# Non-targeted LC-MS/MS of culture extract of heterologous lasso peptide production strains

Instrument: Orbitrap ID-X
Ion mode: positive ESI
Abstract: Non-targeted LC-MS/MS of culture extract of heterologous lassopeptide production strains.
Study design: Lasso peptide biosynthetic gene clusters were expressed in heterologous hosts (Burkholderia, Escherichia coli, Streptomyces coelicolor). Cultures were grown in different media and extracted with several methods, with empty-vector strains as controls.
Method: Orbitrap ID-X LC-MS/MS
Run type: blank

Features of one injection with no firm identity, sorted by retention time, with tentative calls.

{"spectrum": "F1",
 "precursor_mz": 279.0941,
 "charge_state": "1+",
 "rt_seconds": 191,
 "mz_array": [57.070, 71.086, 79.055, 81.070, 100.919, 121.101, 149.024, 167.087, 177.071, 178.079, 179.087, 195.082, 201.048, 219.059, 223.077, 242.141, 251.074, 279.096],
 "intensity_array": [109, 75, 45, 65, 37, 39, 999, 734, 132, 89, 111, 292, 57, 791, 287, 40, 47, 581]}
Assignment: Small ions: 81.070 C6H9+, 71.086 C5H11+, 57.070 C4H9+.

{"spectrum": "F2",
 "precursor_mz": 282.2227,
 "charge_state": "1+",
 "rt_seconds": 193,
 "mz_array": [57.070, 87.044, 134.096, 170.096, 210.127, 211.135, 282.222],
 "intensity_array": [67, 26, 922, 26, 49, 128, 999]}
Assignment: Tentatively N-phenyl-4-(2,4,4-trimethylpentan-2-yl)aniline, CC(C)(C)CC(C)(C)c1ccc(Nc2ccccc2)cc1 (C20H27N, [M+H]+). Likely class: Benzene and substituted derivatives.
Structure candidates for C20H27N [M+H]+, most likely first: N-phenyl-4-(2,4,4-trimethylpentan-2-yl)aniline, CC(C)(C)CC(C)(C)c1ccc(Nc2ccccc2)cc1: 0.56; DBDPA, CC(C)(C)c1ccc(Nc2ccc(C(C)(C)C)cc2)cc1: 0.10; 4-(2-methylheptan-2-yl)-N-phenylaniline, CCCCCC(C)(C)c1ccc(Nc2ccccc2)cc1: 0.06; not listed: 0.28
Assigned peaks: m/z 57.070 C4H9+; m/z 134.096 C9H12N+; m/z 210.127 C15H16N+ (loss of C5H12); m/z 211.135 C15H17N+•; m/z 282.222 C20H28N+ (precursor)

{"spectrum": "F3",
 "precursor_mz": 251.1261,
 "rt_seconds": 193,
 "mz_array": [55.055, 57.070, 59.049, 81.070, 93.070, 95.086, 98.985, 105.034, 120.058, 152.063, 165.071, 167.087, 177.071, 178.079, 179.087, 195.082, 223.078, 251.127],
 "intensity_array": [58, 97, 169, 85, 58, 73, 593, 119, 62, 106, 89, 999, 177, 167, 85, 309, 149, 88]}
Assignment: Ion formula probably C12H20NaO4+. Another ion of the same compound would help confirm this. Some main peaks are unassigned, so the spectrum may be mixed.

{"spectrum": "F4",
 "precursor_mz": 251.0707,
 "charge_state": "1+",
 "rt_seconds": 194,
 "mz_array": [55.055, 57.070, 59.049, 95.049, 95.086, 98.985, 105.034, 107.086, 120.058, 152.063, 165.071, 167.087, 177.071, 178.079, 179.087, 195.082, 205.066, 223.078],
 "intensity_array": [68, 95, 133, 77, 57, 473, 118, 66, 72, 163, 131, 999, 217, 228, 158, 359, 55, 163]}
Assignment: Small ions: 107.086 C8H11+, 95.086 C7H11+, 59.049 C3H7O+, 57.070 C4H9+, 55.055 C4H7+.

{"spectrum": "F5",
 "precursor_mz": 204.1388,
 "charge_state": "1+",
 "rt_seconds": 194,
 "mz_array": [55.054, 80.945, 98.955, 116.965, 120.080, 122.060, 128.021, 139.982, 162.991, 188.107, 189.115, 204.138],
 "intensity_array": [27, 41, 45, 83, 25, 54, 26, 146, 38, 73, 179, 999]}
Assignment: Composition C13H18NO+; not identified further.

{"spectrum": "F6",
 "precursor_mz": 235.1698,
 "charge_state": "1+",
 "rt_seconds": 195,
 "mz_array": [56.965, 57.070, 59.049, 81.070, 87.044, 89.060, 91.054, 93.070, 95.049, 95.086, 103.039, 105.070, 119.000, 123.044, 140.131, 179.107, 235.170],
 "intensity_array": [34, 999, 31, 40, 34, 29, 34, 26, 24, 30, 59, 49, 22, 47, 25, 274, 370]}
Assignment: Tentatively 3,5-Ditert-butyl-4-hydroxybenzaldehyde, CC(C)(C)c1cc(C=O)cc(C(C)(C)C)c1O or a related isomer (C15H22O2, [M+H]+).
Structure candidates for C15H22O2 [M+H]+, most likely first: 3,5-Ditert-butyl-4-hydroxybenzaldehyde, CC(C)(C)c1cc(C=O)cc(C(C)(C)C)c1O: 0.40; 3,5-Di-tert-butylsalicylaldehyde, CC(C)(C)c1cc(C=O)c(O)c(C(C)(C)C)c1: 0.06; not listed: 0.54
Assigned peaks: m/z 57.070 C4H9+; m/z 105.070 C8H9+; m/z 123.044 C7H7O2+; m/z 179.107 C11H15O2+ (loss of C4H8); m/z 235.170 C15H23O2+ (precursor)

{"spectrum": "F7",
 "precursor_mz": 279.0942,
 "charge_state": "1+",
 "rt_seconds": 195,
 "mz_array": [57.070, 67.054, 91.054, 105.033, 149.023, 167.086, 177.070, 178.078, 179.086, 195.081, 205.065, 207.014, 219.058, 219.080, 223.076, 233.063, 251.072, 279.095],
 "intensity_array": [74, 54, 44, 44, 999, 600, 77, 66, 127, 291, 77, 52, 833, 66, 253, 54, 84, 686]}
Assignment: Ion formula probably C18H16OP+. This scan alone may not settle the call. Some main peaks are unassigned, so the spectrum may be mixed.

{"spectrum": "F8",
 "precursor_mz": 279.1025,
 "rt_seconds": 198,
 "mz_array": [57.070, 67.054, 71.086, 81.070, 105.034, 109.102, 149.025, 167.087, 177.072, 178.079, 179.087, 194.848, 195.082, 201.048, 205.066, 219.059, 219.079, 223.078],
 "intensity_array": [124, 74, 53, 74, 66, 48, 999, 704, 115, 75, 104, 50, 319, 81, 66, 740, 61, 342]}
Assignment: Small ions: 81.070 C6H9+, 71.086 C5H11+, 67.054 C5H7+, 57.070 C4H9+.
